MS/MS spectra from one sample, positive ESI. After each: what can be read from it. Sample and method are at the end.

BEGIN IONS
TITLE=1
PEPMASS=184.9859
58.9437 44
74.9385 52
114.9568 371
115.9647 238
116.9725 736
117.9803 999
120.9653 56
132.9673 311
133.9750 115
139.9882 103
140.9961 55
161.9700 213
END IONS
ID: Reads as inorganic or metal-containing ion. Confidence 0.80. It comes off at 410 s.

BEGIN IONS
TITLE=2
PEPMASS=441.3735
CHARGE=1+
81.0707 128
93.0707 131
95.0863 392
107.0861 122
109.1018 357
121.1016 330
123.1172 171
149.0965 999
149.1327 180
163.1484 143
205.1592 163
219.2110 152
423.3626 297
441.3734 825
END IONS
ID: Best ion formula, uncertain: C30H49O2+. A better scan would help confirm this. Confidence 0.88. It comes off at 411 s.
Peak formulas, by exact mass: 81.0707 = C6H9+; 93.0707 = C7H9+; 95.0863 = C7H11+; 107.0861 = C8H11+; 109.1018 = C8H13+; 121.1016 = C9H13+; 123.1172 = C9H15+; 149.0965 = C10H13O+; 149.1327 = C11H17+; 163.1484 = C12H19+; 205.1592 = C14H21O+; 219.2110 = C16H27+; 423.3626 = C30H47O+; 441.3734 = C30H49O2+ (precursor)
Candidates for C30H48O2 [M+H]+, with the chance of each: allobetulone, CC1(C)CCC23CCC4(C)C(CCC5C6(C)CCC(=O)C(C)(C)C6CCC54C)C2C1OC3, p=0.06; Betulinaldehyde, C=C(C)C1CCC2(C=O)CCC3(C)C(CCC4C5(C)CCC(O)C(C)(C)C5CCC43C)C12, p=0.04; CC1(C)CCC23CCC4(C)C(CCC5C6(C)C(=O)CCC(C)(C)C6CCC54C)C2C1OC3, p=0.03; C=C(C=O)C1CCC2(C)CCC3(C)C(CCC4C5(C)CCC(O)C(C)(C)C5CCC43C)C12, p=0.03; none of these, p=0.84

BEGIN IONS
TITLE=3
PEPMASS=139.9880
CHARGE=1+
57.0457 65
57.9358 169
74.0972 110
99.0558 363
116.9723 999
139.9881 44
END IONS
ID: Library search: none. No confident formula. It comes off at 411 s.

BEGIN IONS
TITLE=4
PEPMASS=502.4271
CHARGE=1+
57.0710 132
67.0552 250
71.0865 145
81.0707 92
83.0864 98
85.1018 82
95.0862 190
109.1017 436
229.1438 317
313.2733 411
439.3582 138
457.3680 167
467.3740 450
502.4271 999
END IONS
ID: C32H56NO3+; most likely C32H52O3 as [M+NH4]+. No structure assigned. A better scan would help confirm this. Confidence 0.73. It comes off at 412 s.
Peak formulas, by exact mass: 57.0710 = C4H9+; 67.0552 = C5H7+; 71.0865 = C5H11+; 81.0707 = C6H9+; 83.0864 = C6H11+; 85.1018 = C6H13+; 95.0862 = C7H11+; 109.1017 = C8H13+; 439.3582 = C30H47O2+; 457.3680 = C30H49O3+; 502.4271 = C32H56NO3+ (precursor)

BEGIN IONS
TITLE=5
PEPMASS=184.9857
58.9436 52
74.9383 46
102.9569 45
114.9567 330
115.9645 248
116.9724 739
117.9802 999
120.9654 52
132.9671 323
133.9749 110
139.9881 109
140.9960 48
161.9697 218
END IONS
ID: Reads as inorganic or metal-containing ion. Confidence 0.80. It comes off at 413 s.

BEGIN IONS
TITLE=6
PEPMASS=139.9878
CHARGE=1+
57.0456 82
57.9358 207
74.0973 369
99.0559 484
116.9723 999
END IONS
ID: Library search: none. No confident formula. It comes off at 414 s.

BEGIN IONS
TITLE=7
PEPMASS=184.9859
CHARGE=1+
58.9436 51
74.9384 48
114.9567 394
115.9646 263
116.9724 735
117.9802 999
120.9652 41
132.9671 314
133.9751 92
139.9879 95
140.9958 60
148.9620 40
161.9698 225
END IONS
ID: Reads as inorganic or metal-containing ion. Confidence 0.80. It comes off at 415 s.

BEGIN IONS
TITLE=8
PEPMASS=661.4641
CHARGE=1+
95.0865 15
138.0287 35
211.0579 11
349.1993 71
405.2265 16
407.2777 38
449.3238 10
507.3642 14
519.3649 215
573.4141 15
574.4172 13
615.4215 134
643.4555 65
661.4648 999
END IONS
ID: C37H66NaO8+; most likely C37H66O8 as [M+Na]+. No structure assigned. It comes off at 416 s.

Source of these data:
Species: Astrotrichilia valiandra
Instrument: Q Exactive
Run details: material: leaves; extract: ethyl acetate (100%); method: Q Exactive, reverse phase C18, ESI positive
Project: sdiv ecometabolomics toydataset
Accession: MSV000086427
